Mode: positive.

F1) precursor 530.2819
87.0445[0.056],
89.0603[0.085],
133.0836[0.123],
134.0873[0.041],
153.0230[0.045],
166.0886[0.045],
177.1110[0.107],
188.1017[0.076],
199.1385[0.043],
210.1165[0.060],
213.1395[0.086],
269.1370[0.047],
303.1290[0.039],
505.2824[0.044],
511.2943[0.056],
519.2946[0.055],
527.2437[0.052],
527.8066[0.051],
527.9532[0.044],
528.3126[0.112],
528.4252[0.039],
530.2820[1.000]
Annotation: Low-mass fragments fit 89.0603 C4H9O2+, 87.0445 C4H7O2+. No formula scored well. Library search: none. Eluted at 4.0 min.

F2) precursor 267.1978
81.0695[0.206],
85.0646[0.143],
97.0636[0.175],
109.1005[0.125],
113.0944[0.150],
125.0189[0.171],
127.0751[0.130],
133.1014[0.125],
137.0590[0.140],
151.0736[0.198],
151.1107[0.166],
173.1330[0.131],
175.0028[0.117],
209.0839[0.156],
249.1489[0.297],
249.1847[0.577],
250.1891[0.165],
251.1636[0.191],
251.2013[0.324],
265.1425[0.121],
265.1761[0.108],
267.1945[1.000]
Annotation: No formula scored well. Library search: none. Eluted at 3.9 min.

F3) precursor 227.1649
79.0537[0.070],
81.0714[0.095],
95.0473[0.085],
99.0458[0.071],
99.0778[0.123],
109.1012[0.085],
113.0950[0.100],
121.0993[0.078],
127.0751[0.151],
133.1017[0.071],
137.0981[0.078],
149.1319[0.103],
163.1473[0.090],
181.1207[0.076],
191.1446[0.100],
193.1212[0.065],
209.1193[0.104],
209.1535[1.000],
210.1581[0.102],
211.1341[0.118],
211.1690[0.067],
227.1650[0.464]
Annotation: Ion C13H23O3+, likely [M+H]+ of C13H22O3; structure open. Confidence 0.83. Eluted at 3.9 min.
Peaks: 227.1650 = C13H23O3+ precursor; 209.1535 = C13H21O2+ (H2O lost); 193.1212 = C12H17O2+ (CH6O lost); 163.1473 = C12H19+ (CH2O2 + H2O lost); 149.1319 = C11H17+ (C2H6O3 lost); 133.1017 = C10H13+ (C3H10O3 lost); 127.0751 = C7H11O2+; 113.0950 = C7H13O+; 109.1012 = C8H13+; 79.0537 = C6H7+

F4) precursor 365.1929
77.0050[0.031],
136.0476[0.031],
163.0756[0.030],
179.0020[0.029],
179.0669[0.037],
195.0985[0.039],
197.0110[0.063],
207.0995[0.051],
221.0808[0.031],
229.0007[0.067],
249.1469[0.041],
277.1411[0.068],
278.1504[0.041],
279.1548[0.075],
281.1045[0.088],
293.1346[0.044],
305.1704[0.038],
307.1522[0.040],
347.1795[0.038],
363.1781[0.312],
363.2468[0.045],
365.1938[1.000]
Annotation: Best ion formula, uncertain: C18H30NaO6+. Eluted at 4.0 min.

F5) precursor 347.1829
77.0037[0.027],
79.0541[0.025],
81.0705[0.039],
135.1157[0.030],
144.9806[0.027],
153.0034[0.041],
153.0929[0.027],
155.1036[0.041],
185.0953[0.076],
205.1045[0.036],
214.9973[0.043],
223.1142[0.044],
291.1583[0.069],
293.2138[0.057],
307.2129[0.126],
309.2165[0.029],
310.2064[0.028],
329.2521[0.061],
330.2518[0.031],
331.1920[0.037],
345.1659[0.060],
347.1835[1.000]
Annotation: Low-mass fragments fit 135.1157 C10H15+, 81.0705 C6H9+, 79.0541 C6H7+. No formula scored well. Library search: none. Eluted at 4.0 min.

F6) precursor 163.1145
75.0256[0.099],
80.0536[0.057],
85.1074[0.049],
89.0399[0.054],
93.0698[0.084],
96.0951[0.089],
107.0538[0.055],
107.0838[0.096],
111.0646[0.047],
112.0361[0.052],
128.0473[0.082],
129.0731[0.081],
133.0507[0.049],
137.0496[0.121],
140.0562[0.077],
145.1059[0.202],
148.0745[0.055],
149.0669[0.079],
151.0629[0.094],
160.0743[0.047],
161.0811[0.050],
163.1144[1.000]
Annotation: Best ion formula, uncertain: C8H19OS+. A better scan would help confirm this. Eluted at 4.1 min.

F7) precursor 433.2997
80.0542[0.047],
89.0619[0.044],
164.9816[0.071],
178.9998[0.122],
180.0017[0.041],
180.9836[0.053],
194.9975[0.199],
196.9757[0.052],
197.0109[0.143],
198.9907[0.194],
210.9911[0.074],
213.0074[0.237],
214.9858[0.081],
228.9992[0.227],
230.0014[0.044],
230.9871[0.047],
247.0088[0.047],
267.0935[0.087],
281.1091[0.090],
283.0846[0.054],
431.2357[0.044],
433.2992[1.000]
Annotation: No formula scored well. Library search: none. Eluted at 4.0 min.

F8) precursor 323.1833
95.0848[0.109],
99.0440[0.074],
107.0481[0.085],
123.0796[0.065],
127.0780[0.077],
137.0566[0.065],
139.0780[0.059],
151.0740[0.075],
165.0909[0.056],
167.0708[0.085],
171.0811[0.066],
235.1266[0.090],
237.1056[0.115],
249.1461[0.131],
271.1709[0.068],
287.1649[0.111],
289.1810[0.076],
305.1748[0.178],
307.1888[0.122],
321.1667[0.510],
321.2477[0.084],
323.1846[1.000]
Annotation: Low-mass fragments fit 95.0848 C7H11+. No formula scored well. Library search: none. Eluted at 4.1 min.

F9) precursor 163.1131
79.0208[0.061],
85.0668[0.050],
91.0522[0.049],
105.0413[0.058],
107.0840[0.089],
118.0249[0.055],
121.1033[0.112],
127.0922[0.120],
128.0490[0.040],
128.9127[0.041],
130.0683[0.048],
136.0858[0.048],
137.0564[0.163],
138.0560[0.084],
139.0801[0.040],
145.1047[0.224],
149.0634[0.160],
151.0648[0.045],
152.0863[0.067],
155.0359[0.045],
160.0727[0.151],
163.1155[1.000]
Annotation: Mass differences fit 2 H2O to 127.0922, C2H2O to 121.1033, C6H6 to 85.0668. No formula scored well. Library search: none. Eluted at 4.0 min.

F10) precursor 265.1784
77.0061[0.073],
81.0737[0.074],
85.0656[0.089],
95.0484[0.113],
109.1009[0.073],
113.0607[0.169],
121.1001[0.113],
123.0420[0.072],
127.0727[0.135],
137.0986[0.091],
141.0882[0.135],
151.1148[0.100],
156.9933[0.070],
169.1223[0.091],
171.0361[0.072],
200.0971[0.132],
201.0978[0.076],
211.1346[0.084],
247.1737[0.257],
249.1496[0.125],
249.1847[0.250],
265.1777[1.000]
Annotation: Best ion formula, uncertain: C16H25O3+. A better scan would help confirm this. Eluted at 4.0 min.

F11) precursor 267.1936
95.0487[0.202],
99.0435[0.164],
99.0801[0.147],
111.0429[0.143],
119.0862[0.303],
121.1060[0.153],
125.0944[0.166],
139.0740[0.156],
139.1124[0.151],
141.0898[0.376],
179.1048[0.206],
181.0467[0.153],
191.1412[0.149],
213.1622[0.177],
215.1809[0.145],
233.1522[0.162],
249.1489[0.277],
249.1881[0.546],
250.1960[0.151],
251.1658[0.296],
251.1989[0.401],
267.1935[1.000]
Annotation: Best ion formula, uncertain: C16H27O3+. A better scan would help confirm this. Eluted at 3.9 min.

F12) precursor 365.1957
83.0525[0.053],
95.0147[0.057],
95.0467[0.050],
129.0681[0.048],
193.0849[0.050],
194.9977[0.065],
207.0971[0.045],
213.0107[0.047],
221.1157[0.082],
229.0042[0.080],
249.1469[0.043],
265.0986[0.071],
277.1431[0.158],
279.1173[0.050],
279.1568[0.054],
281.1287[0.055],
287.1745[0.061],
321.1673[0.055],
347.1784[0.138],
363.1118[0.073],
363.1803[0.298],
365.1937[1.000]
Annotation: Ion C20H29O6+, likely [M+H]+ of C20H28O6; structure open. Eluted at 4.0 min.

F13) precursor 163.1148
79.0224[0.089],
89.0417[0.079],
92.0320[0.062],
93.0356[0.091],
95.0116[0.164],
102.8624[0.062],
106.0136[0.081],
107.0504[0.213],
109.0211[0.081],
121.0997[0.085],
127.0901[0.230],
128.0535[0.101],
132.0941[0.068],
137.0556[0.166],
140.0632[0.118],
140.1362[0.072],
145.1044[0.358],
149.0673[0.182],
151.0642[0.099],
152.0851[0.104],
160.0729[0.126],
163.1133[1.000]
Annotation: Best ion formula, uncertain: C8H19OS+. Eluted at 4.0 min.

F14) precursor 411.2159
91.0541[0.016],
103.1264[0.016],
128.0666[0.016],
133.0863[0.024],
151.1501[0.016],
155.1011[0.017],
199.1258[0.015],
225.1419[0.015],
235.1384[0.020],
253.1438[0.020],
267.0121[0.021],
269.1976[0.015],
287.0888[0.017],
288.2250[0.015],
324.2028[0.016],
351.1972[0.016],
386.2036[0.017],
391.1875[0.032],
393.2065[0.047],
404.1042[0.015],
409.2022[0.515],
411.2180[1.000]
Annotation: Tentative formulas, best first: C25H31O5+ (score 0.86, explains 46%). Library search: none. Eluted at 4.0 min.

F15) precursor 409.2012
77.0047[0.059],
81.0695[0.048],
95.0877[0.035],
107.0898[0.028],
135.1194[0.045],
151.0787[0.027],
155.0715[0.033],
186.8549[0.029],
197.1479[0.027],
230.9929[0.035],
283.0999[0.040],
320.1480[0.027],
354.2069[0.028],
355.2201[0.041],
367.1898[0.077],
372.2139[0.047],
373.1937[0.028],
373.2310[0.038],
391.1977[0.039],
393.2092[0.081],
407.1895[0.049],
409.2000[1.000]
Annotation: Best ion formula, uncertain: C25H29O5+. Eluted at 4.0 min.

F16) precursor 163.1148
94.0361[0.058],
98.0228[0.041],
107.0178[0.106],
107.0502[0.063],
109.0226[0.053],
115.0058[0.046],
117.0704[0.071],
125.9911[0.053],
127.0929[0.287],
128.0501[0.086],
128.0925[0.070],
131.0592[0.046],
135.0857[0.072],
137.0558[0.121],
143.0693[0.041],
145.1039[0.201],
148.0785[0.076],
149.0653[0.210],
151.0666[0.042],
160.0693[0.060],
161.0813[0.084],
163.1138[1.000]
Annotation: Best ion formula, uncertain: C8H19OS+. A better scan would help confirm this. Eluted at 4.1 min.

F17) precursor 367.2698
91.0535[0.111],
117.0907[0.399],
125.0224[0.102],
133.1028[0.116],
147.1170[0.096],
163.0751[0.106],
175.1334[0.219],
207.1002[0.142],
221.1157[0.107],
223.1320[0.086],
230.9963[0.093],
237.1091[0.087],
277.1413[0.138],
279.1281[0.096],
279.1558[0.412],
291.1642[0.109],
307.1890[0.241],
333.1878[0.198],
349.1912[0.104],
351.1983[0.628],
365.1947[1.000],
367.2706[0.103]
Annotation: Low-mass fragments fit 147.1170 C11H15+, 91.0535 C7H7+. No formula scored well. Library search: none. Eluted at 4.1 min.

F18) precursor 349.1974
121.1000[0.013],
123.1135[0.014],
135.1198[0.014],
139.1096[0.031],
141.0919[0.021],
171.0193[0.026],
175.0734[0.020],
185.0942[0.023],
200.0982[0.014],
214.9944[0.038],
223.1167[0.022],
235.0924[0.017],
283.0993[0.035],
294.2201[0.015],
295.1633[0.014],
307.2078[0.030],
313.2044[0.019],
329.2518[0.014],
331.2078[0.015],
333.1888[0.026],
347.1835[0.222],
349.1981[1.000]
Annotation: No formula scored well. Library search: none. Eluted at 3.9 min.

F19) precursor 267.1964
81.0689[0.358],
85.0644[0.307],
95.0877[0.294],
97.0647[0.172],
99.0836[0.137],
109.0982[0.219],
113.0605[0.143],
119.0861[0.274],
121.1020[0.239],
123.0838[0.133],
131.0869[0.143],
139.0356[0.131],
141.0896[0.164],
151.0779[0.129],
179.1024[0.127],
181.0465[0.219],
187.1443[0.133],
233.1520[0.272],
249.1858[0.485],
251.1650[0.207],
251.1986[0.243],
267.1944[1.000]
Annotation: Best ion formula, uncertain: C16H27O3+. Eluted at 4.0 min.

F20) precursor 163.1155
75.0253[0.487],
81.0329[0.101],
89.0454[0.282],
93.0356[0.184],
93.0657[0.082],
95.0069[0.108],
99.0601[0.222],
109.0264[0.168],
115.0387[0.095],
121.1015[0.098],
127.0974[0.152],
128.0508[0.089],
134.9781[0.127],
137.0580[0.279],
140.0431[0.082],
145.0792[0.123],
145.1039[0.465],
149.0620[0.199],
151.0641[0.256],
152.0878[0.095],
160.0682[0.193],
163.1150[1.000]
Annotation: Ion C8H19OS+, likely [M+H]+ of C8H18OS; structure open. Eluted at 4.0 min.

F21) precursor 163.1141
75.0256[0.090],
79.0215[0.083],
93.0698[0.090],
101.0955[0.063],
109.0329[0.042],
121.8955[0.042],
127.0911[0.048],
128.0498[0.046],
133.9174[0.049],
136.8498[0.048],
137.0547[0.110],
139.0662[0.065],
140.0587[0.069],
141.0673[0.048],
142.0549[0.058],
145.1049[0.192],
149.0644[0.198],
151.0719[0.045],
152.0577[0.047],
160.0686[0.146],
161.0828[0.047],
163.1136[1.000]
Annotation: No formula scored well. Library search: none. Eluted at 3.9 min.

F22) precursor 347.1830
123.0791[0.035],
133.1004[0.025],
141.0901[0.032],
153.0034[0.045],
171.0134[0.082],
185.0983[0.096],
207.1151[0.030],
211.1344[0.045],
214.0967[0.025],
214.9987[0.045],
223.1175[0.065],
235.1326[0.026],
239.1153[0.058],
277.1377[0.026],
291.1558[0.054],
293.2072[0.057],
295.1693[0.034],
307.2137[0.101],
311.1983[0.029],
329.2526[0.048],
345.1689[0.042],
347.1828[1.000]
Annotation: Low-mass fragments fit 133.1004 C10H13+. No formula scored well. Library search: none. Eluted at 4.0 min.

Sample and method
Instrument: maXis
Study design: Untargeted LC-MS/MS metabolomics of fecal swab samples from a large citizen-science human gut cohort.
Sample metadata: run type: blank
Dataset: AmericanGut3K dataset
